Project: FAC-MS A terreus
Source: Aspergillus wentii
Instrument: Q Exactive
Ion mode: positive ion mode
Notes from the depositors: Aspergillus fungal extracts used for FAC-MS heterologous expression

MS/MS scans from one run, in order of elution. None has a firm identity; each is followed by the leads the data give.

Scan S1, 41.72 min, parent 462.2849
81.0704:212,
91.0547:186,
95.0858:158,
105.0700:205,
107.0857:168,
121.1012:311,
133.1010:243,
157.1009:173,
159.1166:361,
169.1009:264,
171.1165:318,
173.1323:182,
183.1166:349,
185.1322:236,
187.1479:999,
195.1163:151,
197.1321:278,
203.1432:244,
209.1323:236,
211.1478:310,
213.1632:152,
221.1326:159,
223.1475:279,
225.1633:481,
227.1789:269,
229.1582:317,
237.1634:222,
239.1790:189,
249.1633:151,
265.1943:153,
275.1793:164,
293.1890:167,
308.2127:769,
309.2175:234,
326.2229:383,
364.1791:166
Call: Low-mass fragments fit 173.1323 C13H17+, 171.1165 C13H15+, 169.1009 C13H13+, 159.1166 C12H15+, 157.1009 C12H13+, 133.1010 C10H13+, 107.0857 C8H11+, 105.0700 C8H9+, 95.0858 C7H11+.

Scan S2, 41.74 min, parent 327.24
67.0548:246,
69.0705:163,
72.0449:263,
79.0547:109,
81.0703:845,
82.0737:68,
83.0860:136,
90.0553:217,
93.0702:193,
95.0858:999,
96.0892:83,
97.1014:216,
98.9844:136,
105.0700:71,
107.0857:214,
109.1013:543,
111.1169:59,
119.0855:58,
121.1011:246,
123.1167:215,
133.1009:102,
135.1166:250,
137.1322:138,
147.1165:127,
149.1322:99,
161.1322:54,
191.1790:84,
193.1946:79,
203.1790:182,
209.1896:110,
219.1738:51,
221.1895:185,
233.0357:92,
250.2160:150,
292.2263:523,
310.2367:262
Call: Low-mass fragments fit 161.1322 C12H17+, 149.1322 C11H17+, 147.1165 C11H15+, 137.1322 C10H17+, 135.1166 C10H15+, 133.1009 C10H13+, 123.1167 C9H15+, 119.0855 C9H11+, 111.1169 C8H15+, 109.1013 C8H13+, 107.0857 C8H11+, 105.0700 C8H9+, 97.1014 C7H13+, 95.0858 C7H11+, 93.0702 C7H9+, 90.0553 C3H8NO2+.

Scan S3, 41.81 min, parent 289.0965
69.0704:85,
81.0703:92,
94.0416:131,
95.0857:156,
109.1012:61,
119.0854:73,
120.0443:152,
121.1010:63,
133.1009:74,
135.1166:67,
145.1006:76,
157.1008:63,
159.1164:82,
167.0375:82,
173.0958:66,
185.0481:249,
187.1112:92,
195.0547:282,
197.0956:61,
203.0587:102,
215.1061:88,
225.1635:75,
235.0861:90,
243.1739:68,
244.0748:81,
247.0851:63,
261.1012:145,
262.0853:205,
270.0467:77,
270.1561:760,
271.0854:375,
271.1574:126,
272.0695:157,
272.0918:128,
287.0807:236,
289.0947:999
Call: Low-mass fragments fit 159.1164 C12H15+, 157.1008 C12H13+, 145.1006 C11H13+, 133.1009 C10H13+, 119.0854 C9H11+, 109.1012 C8H13+, 95.0857 C7H11+.

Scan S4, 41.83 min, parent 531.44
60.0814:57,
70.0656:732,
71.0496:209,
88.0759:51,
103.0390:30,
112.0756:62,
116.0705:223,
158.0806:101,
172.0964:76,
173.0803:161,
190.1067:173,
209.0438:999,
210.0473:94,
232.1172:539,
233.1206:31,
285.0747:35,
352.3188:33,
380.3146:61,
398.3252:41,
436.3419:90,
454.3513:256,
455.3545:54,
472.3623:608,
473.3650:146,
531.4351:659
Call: Low-mass fragments fit 173.0803 C8H13O4+, 172.0964 C8H14NO3+, 158.0806 C7H12NO3+, 116.0705 C5H10NO2+, 112.0756 C6H10NO+, 88.0759 C4H10NO+.

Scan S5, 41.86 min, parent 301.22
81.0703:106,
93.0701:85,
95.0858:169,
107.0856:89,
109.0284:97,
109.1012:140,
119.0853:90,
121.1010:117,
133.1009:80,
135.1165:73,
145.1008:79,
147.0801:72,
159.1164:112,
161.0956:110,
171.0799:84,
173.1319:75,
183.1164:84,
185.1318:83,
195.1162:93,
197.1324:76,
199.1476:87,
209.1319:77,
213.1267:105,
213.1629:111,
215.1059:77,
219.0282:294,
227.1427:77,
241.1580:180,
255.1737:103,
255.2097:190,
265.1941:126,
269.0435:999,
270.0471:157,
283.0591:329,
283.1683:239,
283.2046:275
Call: Low-mass fragments fit 109.1012 C8H13+, 95.0858 C7H11+, 93.0701 C7H9+.

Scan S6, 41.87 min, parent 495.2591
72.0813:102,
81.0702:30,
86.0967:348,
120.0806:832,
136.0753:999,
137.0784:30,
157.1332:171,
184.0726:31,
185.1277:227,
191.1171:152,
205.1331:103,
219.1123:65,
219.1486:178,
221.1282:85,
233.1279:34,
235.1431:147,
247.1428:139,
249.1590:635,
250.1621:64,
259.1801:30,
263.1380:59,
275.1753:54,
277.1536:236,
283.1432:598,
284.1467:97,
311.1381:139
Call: Low-mass fragments fit 157.1332 C8H17N2O+, 136.0753 C8H10NO+, 120.0806 C8H10N+, 86.0967 C5H12N+.

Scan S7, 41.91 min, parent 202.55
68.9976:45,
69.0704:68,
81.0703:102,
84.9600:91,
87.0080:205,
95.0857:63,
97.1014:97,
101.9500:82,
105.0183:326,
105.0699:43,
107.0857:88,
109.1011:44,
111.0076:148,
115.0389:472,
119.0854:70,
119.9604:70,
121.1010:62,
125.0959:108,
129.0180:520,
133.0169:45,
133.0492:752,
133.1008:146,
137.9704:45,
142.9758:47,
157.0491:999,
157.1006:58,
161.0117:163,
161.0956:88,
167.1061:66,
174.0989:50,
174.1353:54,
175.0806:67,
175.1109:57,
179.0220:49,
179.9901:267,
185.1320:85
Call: Unknown.

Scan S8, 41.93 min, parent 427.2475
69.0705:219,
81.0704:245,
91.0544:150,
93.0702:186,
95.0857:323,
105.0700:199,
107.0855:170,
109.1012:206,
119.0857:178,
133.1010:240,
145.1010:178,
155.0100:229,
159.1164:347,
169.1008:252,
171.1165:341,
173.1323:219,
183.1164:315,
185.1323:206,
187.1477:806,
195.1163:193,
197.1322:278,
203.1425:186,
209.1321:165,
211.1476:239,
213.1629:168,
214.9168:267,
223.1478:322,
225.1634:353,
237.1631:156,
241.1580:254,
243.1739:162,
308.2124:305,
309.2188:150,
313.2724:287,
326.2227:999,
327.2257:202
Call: Low-mass fragments fit 173.1323 C13H17+, 171.1165 C13H15+, 169.1008 C13H13+, 159.1164 C12H15+, 145.1010 C11H13+, 133.1010 C10H13+, 119.0857 C9H11+, 109.1012 C8H13+, 107.0855 C8H11+, 105.0700 C8H9+, 95.0857 C7H11+, 93.0702 C7H9+, 91.0544 C7H7+.
